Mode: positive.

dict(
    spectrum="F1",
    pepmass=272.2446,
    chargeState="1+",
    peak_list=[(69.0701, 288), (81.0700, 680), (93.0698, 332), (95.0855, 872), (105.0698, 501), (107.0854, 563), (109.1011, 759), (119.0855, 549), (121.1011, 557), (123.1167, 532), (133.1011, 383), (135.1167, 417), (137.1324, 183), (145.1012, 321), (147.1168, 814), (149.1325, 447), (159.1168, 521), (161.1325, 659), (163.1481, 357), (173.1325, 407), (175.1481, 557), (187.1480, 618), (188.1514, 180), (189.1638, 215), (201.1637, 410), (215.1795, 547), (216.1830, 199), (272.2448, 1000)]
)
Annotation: Low-mass fragments fit 69.0701 C5H9+. tR 259 s.

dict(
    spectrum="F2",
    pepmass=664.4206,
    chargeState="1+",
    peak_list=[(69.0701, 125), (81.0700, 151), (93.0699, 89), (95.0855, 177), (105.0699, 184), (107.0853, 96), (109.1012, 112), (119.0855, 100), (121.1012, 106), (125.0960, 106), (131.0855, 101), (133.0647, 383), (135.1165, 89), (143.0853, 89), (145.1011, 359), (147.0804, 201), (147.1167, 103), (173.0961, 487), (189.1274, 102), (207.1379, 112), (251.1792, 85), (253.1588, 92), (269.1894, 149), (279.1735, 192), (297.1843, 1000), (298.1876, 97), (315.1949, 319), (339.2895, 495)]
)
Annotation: Formula candidates: C40H58NO7+ 0.45. Low-mass fragments fit 147.1167 C11H15+, 145.1011 C11H13+, 143.0853 C11H11+, 135.1165 C10H15+, 131.0855 C10H11+, 121.1012 C9H13+, 119.0855 C9H11+, 109.1012 C8H13+, 107.0853 C8H11+, 105.0699 C8H9+, 95.0855 C7H11+, 93.0699 C7H9+, 81.0700 C6H9+, 69.0701 C5H9+. tR 252 s.

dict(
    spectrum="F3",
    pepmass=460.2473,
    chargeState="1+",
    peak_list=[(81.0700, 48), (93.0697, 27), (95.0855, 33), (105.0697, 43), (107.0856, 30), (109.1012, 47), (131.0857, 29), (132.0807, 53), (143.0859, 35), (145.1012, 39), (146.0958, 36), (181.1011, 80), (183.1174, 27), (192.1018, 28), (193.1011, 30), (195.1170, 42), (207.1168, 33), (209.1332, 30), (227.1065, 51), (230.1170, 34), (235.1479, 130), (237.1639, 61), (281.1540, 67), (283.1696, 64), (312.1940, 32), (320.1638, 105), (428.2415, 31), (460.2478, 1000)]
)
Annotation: Formula candidates: C29H34NO4+ 0.74; C21H38N3O6S+ 0.23. Under C29H34NO4+: fragment formulas: 320.1638 C21H22NO2+, 283.1696 C19H23O2+, 281.1540 C19H21O2+, 237.1639 C18H21+, 235.1479 C18H19+, 230.1170 C14H16NO2+, 227.1065 C15H15O2+, 209.1332 C16H17+, 207.1168 C16H15+, 195.1170 C15H15+, 193.1011 C15H13+, 192.1018 C11H14NO2+, 183.1174 C14H15+, 181.1011 C14H13+, 146.0958 C10H12N+, 145.1012 C11H13+, 143.0859 C11H11+, 132.0807 C9H10N+, 131.0857 C10H11+, 109.1012 C8H13+, 107.0856 C8H11+, 105.0697 C8H9+, 95.0855 C7H11+, 93.0697 C7H9+, 81.0700 C6H9+. tR 250 s.

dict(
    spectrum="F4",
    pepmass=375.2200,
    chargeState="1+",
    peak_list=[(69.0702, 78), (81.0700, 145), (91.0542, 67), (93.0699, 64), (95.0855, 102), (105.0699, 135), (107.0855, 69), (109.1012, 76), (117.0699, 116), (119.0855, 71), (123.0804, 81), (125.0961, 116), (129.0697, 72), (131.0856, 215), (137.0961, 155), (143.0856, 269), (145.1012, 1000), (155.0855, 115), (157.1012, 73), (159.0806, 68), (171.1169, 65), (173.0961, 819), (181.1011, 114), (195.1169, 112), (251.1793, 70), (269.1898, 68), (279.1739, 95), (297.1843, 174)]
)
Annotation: Formula candidates: C22H32ClN2O+ 0.09. Low-mass fragments fit 171.1169 C13H15+, 157.1012 C12H13+, 155.0855 C12H11+, 145.1012 C11H13+, 143.0856 C11H11+, 131.0856 C10H11+, 129.0697 C10H9+, 119.0855 C9H11+, 117.0699 C9H9+, 109.1012 C8H13+, 107.0855 C8H11+, 105.0699 C8H9+, 95.0855 C7H11+, 93.0699 C7H9+, 91.0542 C7H7+, 81.0700 C6H9+, 69.0702 C5H9+. tR 248 s.

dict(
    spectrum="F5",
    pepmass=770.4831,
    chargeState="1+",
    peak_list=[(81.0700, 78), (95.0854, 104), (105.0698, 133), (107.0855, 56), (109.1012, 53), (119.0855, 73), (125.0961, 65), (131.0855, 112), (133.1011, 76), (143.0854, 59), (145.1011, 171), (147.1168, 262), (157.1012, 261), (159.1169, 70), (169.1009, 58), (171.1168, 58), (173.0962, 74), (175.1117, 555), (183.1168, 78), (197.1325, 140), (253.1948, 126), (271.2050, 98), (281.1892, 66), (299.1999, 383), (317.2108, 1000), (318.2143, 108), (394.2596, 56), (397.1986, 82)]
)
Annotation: Ion formula probably C44H68NO10+. Confidence 0.50. tR 255 s.
Annotated peaks: 394.2596 C22H36NO5+ | 317.2108 C20H29O3+ | 299.1999 C20H27O2+ | 281.1892 C20H25O+ | 271.2050 C19H27O+ | 253.1948 C19H25+ | 197.1325 C15H17+ | 183.1168 C14H15+ | 175.1117 C12H15O+ | 173.0962 C12H13O+ | 171.1168 C13H15+ | 169.1009 C13H13+ | 159.1169 C12H15+ | 157.1012 C12H13+ | 147.1168 C11H15+ | 145.1011 C11H13+ | 143.0854 C11H11+ | 133.1011 C10H13+ | 131.0855 C10H11+ | 125.0961 C8H13O+ | 119.0855 C9H11+ | 109.1012 C8H13+ | 107.0855 C8H11+ | 105.0698 C8H9+ | 95.0854 C7H11+ | 81.0700 C6H9+

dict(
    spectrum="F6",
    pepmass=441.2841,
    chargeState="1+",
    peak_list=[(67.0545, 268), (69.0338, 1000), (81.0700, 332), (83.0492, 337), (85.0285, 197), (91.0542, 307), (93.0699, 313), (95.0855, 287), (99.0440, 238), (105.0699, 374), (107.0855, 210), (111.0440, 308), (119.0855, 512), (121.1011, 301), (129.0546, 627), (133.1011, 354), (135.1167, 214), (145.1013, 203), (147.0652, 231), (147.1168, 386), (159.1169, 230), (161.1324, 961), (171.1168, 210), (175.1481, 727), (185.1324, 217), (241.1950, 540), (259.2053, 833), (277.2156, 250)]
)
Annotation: A weak lead: FA 18:4 ester of mannitol, C24H40O7, [M+H]+. Confidence 0.64. tR 245 s.
Annotated peaks: 277.2156 C18H29O2+ (loss of C6H12O5) | 259.2053 C18H27O+ (loss of C6H14O6) | 241.1950 C18H25+ | 185.1324 C14H17+ | 175.1481 C13H19+ | 171.1168 C13H15+ | 161.1324 C12H17+ | 159.1169 C12H15+ | 147.1168 C11H15+ | 147.0652 C6H11O4+ | 145.1013 C11H13+ | 135.1167 C10H15+ | 133.1011 C10H13+ | 129.0546 C6H9O3+ | 121.1011 C9H13+ | 119.0855 C9H11+ | 111.0440 C6H7O2+ | 107.0855 C8H11+ | 105.0699 C8H9+ | 99.0440 C5H7O2+ | 95.0855 C7H11+ | 93.0699 C7H9+ | 91.0542 C7H7+ | 85.0285 C4H5O2+ | 83.0492 C5H7O+ | 81.0700 C6H9+ | 69.0338 C4H5O+ | 67.0545 C5H7+

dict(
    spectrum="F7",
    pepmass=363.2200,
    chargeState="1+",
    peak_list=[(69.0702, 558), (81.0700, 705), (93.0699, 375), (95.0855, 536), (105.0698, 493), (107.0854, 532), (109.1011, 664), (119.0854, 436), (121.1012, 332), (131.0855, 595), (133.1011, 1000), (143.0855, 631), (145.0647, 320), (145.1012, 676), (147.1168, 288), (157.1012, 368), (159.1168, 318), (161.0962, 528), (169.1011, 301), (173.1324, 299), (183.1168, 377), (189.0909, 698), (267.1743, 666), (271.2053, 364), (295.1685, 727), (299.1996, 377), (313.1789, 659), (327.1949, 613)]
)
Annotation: Low-mass fragments fit 173.1324 C13H17+, 169.1011 C13H13+, 159.1168 C12H15+, 157.1012 C12H13+, 147.1168 C11H15+, 145.1012 C11H13+, 143.0855 C11H11+, 133.1011 C10H13+, 131.0855 C10H11+, 121.1012 C9H13+, 119.0854 C9H11+, 109.1011 C8H13+, 107.0854 C8H11+, 105.0698 C8H9+, 95.0855 C7H11+, 93.0699 C7H9+, 81.0700 C6H9+, 69.0702 C5H9+. tR 256 s.

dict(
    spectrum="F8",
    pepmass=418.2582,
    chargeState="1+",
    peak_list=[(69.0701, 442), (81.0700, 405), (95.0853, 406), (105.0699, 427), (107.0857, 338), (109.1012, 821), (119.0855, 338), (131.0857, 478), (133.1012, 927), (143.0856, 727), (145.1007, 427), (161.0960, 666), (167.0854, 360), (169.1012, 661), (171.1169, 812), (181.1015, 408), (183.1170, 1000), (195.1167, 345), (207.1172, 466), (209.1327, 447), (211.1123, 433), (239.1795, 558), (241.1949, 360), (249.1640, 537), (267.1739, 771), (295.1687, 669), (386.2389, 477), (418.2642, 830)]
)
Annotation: Formula candidates: C24H36NO5+ 0.70. Under C24H36NO5+: main product ions: 267.1739 C19H23O+, 241.1949 C18H25+, 239.1795 C18H23+, 211.1123 C15H15O+, 209.1327 C16H17+, 207.1172 C16H15+, 195.1167 C15H15+, 183.1170 C14H15+, 181.1015 C14H13+, 171.1169 C13H15+, 169.1012 C13H13+, 167.0854 C13H11+, 161.0960 C11H13O+, 145.1007 C11H13+, 143.0856 C11H11+, 133.1012 C10H13+, 131.0857 C10H11+, 119.0855 C9H11+, 109.1012 C8H13+, 107.0857 C8H11+, 105.0699 C8H9+, 95.0853 C7H11+, 81.0700 C6H9+, 69.0701 C5H9+. tR 242 s.

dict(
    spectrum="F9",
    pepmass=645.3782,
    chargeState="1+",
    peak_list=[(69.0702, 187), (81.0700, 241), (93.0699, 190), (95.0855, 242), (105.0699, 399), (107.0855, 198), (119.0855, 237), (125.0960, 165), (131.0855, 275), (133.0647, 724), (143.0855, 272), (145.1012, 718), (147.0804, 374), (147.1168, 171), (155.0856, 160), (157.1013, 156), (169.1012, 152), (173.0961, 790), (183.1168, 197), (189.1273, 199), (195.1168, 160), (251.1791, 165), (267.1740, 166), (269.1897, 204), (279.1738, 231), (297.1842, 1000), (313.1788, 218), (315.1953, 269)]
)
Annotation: Formula candidates: C40H53O7+ 0.64. If right, neutral C40H52O7, [M+H]+. Under C40H53O7+: assigned ions: 315.1953 C20H27O3+, 313.1788 C20H25O3+, 297.1842 C20H25O2+, 279.1738 C20H23O+, 269.1897 C19H25O+, 267.1740 C19H23O+, 251.1791 C19H23+, 195.1168 C15H15+, 189.1273 C13H17O+, 183.1168 C14H15+, 173.0961 C12H13O+, 169.1012 C13H13+, 157.1013 C12H13+, 155.0856 C12H11+, 147.1168 C11H15+, 147.0804 C10H11O+, 145.1012 C11H13+, 143.0855 C11H11+, 133.0647 C9H9O+, 131.0855 C10H11+, 125.0960 C8H13O+, 119.0855 C9H11+, 107.0855 C8H11+, 105.0699 C8H9+, 95.0855 C7H11+, 93.0699 C7H9+, 81.0700 C6H9+, 69.0702 C5H9+. tR 243 s.

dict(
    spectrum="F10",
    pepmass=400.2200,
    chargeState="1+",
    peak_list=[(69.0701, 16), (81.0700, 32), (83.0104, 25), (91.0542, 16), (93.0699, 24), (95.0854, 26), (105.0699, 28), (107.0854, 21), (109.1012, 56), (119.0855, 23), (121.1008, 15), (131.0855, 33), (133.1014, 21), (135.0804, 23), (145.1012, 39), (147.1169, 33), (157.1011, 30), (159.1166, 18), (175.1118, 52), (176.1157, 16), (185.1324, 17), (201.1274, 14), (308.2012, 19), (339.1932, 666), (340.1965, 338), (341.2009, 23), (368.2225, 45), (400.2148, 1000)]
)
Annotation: Ion formula probably C24H31O5+. The selected precursor is its M+1 isotope peak. tR 252 s.

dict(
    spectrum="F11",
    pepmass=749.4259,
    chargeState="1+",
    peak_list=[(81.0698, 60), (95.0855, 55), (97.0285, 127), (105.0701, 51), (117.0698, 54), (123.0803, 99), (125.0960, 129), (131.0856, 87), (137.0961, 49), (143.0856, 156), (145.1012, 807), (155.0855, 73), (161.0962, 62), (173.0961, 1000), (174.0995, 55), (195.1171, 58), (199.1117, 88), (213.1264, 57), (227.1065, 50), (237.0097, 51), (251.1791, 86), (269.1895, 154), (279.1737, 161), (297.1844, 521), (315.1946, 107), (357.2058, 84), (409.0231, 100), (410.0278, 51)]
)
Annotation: Ion formula probably C44H61O10+. Confidence 0.78. tR 254 s.
Annotated peaks: 357.2058 C22H29O4+ | 315.1946 C20H27O3+ | 297.1844 C20H25O2+ | 279.1737 C20H23O+ | 269.1895 C19H25O+ | 251.1791 C19H23+ | 227.1065 C15H15O2+ | 213.1264 C15H17O+ | 199.1117 C14H15O+ | 195.1171 C15H15+ | 173.0961 C12H13O+ | 161.0962 C11H13O+ | 155.0855 C12H11+ | 145.1012 C11H13+ | 143.0856 C11H11+ | 137.0961 C9H13O+ | 131.0856 C10H11+ | 125.0960 C8H13O+ | 123.0803 C8H11O+ | 117.0698 C9H9+ | 105.0701 C8H9+ | 97.0285 C5H5O2+ | 95.0855 C7H11+ | 81.0698 C6H9+

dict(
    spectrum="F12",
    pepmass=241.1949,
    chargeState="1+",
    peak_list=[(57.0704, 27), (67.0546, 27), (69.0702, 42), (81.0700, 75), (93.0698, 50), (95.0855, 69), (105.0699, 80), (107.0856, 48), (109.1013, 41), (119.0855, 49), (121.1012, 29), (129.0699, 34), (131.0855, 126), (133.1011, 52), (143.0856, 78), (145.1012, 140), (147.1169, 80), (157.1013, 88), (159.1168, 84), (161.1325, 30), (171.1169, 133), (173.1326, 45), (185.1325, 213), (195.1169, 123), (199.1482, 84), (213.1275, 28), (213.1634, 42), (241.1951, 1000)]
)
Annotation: Ion C18H25+, likely [M+H-2H2O]+ of C18H28O2; structure open. Confidence 0.80. tR 247 s.
Annotated peaks: 241.1951 C18H25+ (precursor) | 213.1634 C16H21+ (loss of C2H4) | 199.1482 C15H19+ (loss of C3H6) | 185.1325 C14H17+ (loss of C4H8) | 173.1326 C13H17+ (loss of C5H8) | 171.1169 C13H15+ (loss of C5H10) | 161.1325 C12H17+ (loss of C6H8) | 159.1168 C12H15+ (loss of C6H10) | 157.1013 C12H13+ (loss of C6H12) | 147.1169 C11H15+ (loss of C7H10) | 145.1012 C11H13+ (loss of C7H12) | 143.0856 C11H11+ (loss of C7H14) | 133.1011 C10H13+ (loss of C8H12) | 131.0855 C10H11+ (loss of C8H14) | 129.0699 C10H9+ (loss of C8H16) | 121.1012 C9H13+ (loss of C9H12) | 119.0855 C9H11+ (loss of C9H14) | 109.1013 C8H13+ (loss of C10H12) | 107.0856 C8H11+ (loss of C10H14) | 105.0699 C8H9+ (loss of C10H16) | 95.0855 C7H11+ (loss of C11H14) | 93.0698 C7H9+ (loss of C11H16) | 81.0700 C6H9+ (loss of C12H16) | 69.0702 C5H9+ (loss of C13H16) | 67.0546 C5H7+ (loss of C13H18) | 57.0704 C4H9+ (loss of C14H16)
Chance of each structure: 19 norandrosterone, CC12CCC3C4CCC(O)CC4CCC3C1CCC2=O as [M+H-2H2O]+: 26% | CC1=C2CCC3C4=C(CCC3C2CC1)CC(O)CC4 as [M+H-H2O]+: 8% | CC12CCC3C4=C(CCCC4)CCC3C1CCC2=O as [M+H-H2O]+: 3% | none of these: 63%

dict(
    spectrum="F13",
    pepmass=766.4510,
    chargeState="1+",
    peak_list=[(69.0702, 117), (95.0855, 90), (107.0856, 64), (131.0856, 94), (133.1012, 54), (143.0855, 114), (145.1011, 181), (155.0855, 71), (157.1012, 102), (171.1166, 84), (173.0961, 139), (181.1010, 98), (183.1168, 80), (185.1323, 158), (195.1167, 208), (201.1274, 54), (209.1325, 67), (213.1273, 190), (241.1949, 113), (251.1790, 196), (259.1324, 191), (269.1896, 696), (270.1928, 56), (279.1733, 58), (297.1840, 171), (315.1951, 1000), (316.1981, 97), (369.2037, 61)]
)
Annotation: Ion formula probably C44H64NO10+. This ion alone may not settle the call. Confidence 0.80. tR 258 s.
Annotated peaks: 315.1951 C20H27O3+ | 297.1840 C20H25O2+ | 279.1733 C20H23O+ | 269.1896 C19H25O+ | 259.1324 C16H19O3+ | 251.1790 C19H23+ | 241.1949 C18H25+ | 213.1273 C15H17O+ | 209.1325 C16H17+ | 201.1274 C14H17O+ | 195.1167 C15H15+ | 185.1323 C14H17+ | 183.1168 C14H15+ | 181.1010 C14H13+ | 173.0961 C12H13O+ | 171.1166 C13H15+ | 157.1012 C12H13+ | 155.0855 C12H11+ | 145.1011 C11H13+ | 143.0855 C11H11+ | 133.1012 C10H13+ | 131.0856 C10H11+ | 107.0856 C8H11+ | 95.0855 C7H11+ | 69.0702 C5H9+

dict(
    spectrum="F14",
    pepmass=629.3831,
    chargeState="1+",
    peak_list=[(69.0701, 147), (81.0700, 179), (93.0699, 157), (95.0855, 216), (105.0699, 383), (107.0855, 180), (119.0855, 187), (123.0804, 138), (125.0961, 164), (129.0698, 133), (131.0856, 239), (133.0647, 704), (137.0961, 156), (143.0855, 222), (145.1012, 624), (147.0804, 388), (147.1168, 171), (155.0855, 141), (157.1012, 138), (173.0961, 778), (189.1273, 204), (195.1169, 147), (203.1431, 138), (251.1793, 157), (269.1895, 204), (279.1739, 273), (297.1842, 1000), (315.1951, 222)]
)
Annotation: Ion formula probably C40H53O6+. Confidence 0.63. tR 246 s.
Annotated peaks: 315.1951 C20H27O3+ | 297.1842 C20H25O2+ | 279.1739 C20H23O+ | 269.1895 C19H25O+ | 251.1793 C19H23+ | 203.1431 C14H19O+ | 195.1169 C15H15+ | 189.1273 C13H17O+ | 173.0961 C12H13O+ | 157.1012 C12H13+ | 155.0855 C12H11+ | 147.1168 C11H15+ | 147.0804 C10H11O+ | 145.1012 C11H13+ | 143.0855 C11H11+ | 137.0961 C9H13O+ | 133.0647 C9H9O+ | 131.0856 C10H11+ | 129.0698 C10H9+ | 125.0961 C8H13O+ | 123.0804 C8H11O+ | 119.0855 C9H11+ | 107.0855 C8H11+ | 105.0699 C8H9+ | 95.0855 C7H11+ | 93.0699 C7H9+ | 81.0700 C6H9+ | 69.0701 C5H9+

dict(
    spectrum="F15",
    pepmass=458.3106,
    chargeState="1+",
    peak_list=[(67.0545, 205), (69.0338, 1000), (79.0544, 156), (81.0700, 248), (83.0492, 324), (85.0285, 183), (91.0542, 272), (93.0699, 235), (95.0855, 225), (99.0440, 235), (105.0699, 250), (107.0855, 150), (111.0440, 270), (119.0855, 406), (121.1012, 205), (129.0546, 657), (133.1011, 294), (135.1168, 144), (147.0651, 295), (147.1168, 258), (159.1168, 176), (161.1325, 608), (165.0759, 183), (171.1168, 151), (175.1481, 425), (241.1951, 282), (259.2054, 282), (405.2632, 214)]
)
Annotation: A weak lead: FA 18:4 ester of mannitol, C24H40O7, [M+NH4]+. Confidence 0.58. tR 245 s.
Annotated peaks: 405.2632 C24H37O5+ (loss of 2 H2O + NH3) | 241.1951 C18H25+ | 175.1481 C13H19+ | 171.1168 C13H15+ | 165.0759 C6H13O5+ | 161.1325 C12H17+ | 159.1168 C12H15+ | 147.1168 C11H15+ | 147.0651 C6H11O4+ | 135.1168 C10H15+ | 133.1011 C10H13+ | 129.0546 C6H9O3+ | 121.1012 C9H13+ | 119.0855 C9H11+ | 111.0440 C6H7O2+ | 107.0855 C8H11+ | 105.0699 C8H9+ | 99.0440 C5H7O2+ | 95.0855 C7H11+ | 93.0699 C7H9+ | 91.0542 C7H7+ | 85.0285 C4H5O2+ | 83.0492 C5H7O+ | 81.0700 C6H9+ | 79.0544 C6H7+ | 69.0338 C4H5O+ | 67.0545 C5H7+

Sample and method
Source given for the study: environmental samples
Acquired on: Q Exactive
Preparation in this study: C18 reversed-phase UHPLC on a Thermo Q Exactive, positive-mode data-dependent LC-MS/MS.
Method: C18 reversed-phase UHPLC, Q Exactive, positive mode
Title: EMP 500 Metabolomics
